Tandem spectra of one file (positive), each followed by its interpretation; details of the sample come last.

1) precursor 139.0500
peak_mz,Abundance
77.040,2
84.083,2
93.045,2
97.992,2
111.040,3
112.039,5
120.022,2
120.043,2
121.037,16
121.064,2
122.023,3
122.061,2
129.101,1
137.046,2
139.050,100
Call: Composition C6H7N2O2+; not identified further. This scan alone may not settle the call. Elutes at 0.4 min.

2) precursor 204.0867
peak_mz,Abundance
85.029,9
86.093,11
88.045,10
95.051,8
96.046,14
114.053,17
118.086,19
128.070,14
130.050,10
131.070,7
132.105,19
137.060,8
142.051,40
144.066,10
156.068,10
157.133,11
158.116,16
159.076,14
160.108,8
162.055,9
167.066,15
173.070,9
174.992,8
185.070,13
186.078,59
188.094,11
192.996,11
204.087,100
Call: C8H14NO5+; most likely C8H13NO5 as [M+H]+. No structure assigned. Elutes at 0.4 min.

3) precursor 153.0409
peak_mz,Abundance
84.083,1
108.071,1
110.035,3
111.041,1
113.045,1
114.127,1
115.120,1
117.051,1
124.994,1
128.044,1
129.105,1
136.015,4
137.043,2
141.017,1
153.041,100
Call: C5H5N4O2+; most likely C5H4N4O2 as [M+H]+. No structure assigned. Elutes at 0.5 min.

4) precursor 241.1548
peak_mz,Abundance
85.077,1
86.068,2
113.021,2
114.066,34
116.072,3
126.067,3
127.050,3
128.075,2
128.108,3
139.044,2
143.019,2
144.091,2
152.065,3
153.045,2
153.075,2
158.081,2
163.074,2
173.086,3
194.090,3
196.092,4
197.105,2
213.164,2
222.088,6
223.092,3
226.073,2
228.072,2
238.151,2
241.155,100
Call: Ion formula probably C12H21N2O3+. This spectrum alone may not be enough to confirm it. Elutes at 0.5 min.

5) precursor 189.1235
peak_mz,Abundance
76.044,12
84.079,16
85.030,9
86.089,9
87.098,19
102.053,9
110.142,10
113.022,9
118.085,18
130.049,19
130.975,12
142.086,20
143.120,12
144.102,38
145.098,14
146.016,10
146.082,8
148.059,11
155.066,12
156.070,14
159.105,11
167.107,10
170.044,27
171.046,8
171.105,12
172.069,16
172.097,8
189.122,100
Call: C8H17N2O3+; most likely C8H16N2O3 as [M+H]+. No structure assigned. Elutes at 0.5 min.

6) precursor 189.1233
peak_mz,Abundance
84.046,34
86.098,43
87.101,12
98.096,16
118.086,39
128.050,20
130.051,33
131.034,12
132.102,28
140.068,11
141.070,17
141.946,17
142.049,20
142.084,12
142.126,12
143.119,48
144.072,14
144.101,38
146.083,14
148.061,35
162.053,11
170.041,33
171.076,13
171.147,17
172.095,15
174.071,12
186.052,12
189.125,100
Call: C8H17N2O3+; most likely C8H16N2O3 as [M+H]+. No structure assigned. Elutes at 0.5 min.

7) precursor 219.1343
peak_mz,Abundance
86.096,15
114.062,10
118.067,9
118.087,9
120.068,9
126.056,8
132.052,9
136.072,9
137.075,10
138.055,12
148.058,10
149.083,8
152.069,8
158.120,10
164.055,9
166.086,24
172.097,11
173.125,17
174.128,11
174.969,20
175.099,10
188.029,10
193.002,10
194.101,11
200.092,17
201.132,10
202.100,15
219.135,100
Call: Ion formula probably C9H19N2O4+. Elutes at 0.5 min.

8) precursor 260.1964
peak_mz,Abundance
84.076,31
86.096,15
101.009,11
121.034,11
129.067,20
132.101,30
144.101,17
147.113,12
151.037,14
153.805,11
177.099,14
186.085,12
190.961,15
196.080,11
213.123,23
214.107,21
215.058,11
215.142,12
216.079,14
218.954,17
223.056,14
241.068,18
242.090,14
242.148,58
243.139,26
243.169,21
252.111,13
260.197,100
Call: Small ions: 147.113 C6H15N2O2+, 86.096 C5H12N+. Commonly read as 86.096 (leucine or isoleucine immonium), though other structures fit. Elutes at 0.5 min.

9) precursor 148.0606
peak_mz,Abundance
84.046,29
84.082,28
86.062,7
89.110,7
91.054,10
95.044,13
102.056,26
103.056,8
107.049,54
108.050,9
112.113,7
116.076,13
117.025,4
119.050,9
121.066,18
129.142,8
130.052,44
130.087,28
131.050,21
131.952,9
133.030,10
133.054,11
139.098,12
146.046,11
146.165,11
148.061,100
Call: Ion formula probably C5H10NO4+. Elutes at 0.5 min.

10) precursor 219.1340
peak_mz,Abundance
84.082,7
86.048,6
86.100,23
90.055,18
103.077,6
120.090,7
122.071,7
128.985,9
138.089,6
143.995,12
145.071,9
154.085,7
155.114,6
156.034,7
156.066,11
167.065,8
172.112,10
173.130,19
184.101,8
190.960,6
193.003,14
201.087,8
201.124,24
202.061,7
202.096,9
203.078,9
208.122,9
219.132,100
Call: Neutral losses: H2O to 201.124. Small ions: 122.071 C6H8N3+, 90.055 C3H8NO2+. Elutes at 0.5 min.

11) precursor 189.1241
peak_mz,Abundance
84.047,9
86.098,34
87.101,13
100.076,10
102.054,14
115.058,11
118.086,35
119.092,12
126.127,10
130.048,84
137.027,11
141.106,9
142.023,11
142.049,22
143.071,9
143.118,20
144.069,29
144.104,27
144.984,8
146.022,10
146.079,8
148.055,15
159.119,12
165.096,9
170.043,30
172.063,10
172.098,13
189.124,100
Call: Composition C8H17N2O3+; not identified further. This scan alone may not settle the call. Some main peaks are unassigned, so the spectrum may be mixed. Elutes at 0.5 min.

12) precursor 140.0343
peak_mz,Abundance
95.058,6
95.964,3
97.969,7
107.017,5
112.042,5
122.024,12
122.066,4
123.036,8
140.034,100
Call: C6H6NO3+; most likely C6H5NO3 as [M+H]+. No structure assigned. Elutes at 0.5 min.

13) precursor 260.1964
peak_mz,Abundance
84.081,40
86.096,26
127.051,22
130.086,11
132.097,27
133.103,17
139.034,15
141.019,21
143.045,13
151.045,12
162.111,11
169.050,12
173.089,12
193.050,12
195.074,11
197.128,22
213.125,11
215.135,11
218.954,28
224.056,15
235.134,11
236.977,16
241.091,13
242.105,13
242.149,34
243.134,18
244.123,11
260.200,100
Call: Small ions: 130.086 C6H12NO2+, 86.096 C5H12N+, 84.081 C5H10N+. Commonly read as 86.096 (leucine or isoleucine immonium), 84.081 (lysine or pipecolate immonium), though other structures fit. Elutes at 0.5 min.

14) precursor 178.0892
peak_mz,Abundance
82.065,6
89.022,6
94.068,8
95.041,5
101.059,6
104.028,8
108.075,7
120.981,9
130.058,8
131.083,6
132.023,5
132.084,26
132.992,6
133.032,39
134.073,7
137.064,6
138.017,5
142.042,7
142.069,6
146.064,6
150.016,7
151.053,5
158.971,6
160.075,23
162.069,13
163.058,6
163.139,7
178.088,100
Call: C7H16NO2S+; most likely C7H15NO2S as [M+H]+. No structure assigned. Elutes at 0.5 min.

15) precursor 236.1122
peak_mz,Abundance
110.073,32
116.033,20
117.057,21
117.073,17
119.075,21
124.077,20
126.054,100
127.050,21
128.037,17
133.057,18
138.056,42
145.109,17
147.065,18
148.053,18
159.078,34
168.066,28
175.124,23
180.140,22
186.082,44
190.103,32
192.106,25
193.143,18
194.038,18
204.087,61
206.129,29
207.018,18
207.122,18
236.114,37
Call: Neutral losses: CH4O to 204.087. Small ions: 147.065 C6H11O4+, 127.050 C5H7N2O2+. Elutes at 0.6 min.

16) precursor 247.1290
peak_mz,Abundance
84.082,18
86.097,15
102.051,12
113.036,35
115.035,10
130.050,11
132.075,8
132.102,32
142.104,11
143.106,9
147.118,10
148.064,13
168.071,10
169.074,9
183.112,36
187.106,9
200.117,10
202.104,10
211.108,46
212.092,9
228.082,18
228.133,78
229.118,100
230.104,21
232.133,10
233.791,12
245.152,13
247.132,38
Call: C10H19N2O5+; most likely C10H18N2O5 as [M+H]+. No structure assigned. Elutes at 0.6 min.

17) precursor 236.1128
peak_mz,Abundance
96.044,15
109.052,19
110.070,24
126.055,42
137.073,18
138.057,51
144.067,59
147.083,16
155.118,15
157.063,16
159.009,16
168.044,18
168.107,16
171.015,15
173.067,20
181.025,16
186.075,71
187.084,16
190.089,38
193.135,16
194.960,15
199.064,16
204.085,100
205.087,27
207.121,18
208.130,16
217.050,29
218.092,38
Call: Ion formula probably C9H18NO6+. Elutes at 0.6 min.

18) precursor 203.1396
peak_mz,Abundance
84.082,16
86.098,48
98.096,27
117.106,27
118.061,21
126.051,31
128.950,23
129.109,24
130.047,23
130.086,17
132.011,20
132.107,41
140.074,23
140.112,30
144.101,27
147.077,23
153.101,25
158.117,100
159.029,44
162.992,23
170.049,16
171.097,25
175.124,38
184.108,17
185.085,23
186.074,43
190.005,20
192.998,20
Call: Neutral losses: C4H8 to 147.077. Small ions: 147.077 C5H11N2O3+, 98.096 C6H12N+. Elutes at 0.6 min.

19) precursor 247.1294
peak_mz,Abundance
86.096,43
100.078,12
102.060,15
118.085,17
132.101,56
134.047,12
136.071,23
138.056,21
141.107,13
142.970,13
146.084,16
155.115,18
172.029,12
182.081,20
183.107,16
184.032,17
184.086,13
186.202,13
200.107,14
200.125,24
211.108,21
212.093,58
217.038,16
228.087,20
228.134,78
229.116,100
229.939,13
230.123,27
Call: Composition C10H19N2O5+; not identified further. This scan alone may not settle the call. Elutes at 0.6 min.

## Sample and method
Species: Mus musculus
Mass spectrometer: Bruker impact HD (Q-TOF)
Sample metadata: time: embryonic day 17.5; material: cecum
Data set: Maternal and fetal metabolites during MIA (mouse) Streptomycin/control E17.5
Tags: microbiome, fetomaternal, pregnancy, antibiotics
